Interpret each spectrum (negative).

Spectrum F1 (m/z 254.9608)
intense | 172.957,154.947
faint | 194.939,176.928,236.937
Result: Likely inorganic or metal-containing ion. Confidence 0.80. The spectrum may be mixed. It comes off at 1003 s. CE 30.

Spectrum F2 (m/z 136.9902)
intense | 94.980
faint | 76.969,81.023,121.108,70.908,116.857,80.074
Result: Best ion formula, uncertain: C3H5O4S-. Confidence 0.63. It comes off at 1004 s. CE 30.
Peak formulas, by exact mass: 94.980 CH3O3S- (loss of C2H2O); 76.969 CHO2S- (loss of C2H4O2)

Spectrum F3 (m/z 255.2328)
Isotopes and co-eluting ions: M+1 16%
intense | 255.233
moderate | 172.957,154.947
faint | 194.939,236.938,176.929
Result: Best ion formula, uncertain: C16H31O2-. It comes off at 1026 s. CE 30.

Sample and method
Sample origin: Mus musculus
Instrument: Thermo Q Exactive HF-X Orbitrap
Study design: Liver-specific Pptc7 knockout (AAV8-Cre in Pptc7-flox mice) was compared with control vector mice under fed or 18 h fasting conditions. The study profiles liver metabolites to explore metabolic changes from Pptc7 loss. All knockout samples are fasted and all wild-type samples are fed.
Material: Liver
Method: HILIC negative mode
Extract: acetonitrile/methanol/water 4/4/2
Treatment: fasting 18 h
Genotype: hepatic Pptc7 knockout
Title: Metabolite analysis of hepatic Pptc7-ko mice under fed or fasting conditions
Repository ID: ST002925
